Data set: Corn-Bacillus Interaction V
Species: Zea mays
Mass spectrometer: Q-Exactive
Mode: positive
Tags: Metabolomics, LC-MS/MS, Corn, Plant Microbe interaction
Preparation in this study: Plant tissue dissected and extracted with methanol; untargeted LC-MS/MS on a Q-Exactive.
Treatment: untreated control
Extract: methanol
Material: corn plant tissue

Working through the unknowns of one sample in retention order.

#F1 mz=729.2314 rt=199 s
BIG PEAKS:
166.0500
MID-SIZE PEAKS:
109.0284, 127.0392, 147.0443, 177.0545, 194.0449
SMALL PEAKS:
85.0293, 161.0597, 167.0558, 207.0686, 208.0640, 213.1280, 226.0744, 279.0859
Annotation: By mass alone: 127.0392 C6H7O3+, 85.0293 C4H5O2+.

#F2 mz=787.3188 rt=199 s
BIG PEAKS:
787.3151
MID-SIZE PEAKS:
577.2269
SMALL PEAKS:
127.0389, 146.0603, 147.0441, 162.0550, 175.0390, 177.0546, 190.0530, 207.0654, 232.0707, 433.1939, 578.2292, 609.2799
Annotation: Unassigned.

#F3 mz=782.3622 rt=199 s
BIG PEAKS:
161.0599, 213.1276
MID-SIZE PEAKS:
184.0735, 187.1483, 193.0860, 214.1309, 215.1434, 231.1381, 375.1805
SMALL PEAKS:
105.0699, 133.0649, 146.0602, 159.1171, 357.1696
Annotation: By mass alone: 159.1171 C12H15+, 105.0699 C8H9+.

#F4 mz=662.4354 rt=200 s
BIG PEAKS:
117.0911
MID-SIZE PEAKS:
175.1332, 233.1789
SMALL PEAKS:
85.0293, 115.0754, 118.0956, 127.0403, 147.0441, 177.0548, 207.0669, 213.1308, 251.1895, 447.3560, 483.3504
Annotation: By mass alone: 85.0293 C4H5O2+.

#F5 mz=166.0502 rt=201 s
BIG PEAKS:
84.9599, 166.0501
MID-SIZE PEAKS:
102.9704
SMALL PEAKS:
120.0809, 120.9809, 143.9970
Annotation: Reads as calcium adduct ion (CaC2H12N3O3+). (p = 0.59)

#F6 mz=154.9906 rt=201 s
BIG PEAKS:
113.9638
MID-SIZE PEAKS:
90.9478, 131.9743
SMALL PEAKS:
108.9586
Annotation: Reads as inorganic or metal-containing ion. (p = 0.80)

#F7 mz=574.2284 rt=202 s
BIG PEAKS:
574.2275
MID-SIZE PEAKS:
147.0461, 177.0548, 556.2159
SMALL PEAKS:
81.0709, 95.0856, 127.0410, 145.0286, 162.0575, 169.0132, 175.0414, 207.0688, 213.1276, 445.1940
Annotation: C28H33N5NaO7+; most likely C28H33N5O7 as [M+Na]+. No structure assigned. A better scan would help confirm this. (p = 0.77).
Annotated peaks: 574.2275 C28H33N5NaO7+ (precursor); 556.2159 C28H31N5NaO6+ loss of H2O; 213.1276 C15H17O+; 207.0688 C14H9NO+•; 177.0548 C10H9O3+; 169.0132 C7H5O5+; 145.0286 C9H5O2+; 127.0410 C9H5N+•; 95.0856 C7H11+; 81.0709 C6H9+
Structure candidates for C28H33N5O7 [M+Na]+, most likely first: COC(=O)CNC(=O)C(Cc1ccccc1)NC(=O)C(Cc1c[nH]c2ccccc12)NC(=O)C(CO)NC(C)=O (in silico): 0.11; other: 0.89

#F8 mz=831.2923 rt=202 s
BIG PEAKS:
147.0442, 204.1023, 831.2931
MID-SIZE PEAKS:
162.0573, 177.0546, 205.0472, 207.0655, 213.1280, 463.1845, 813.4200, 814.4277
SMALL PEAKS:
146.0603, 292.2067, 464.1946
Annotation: Tentative composition C41H48N2NaO15+. Another ion of the same compound would help confirm this. (p = 0.62).
Annotated peaks: 831.2931 C41H48N2NaO15+ (precursor); 292.2067 C21H26N+; 213.1280 C15H17O+; 207.0655 C11H11O4+; 205.0472 C9H10NaO4+; 204.1023 C12H14NO2+; 177.0546 C10H9O3+; 147.0442 C9H7O2+; 146.0603 C9H8NO+
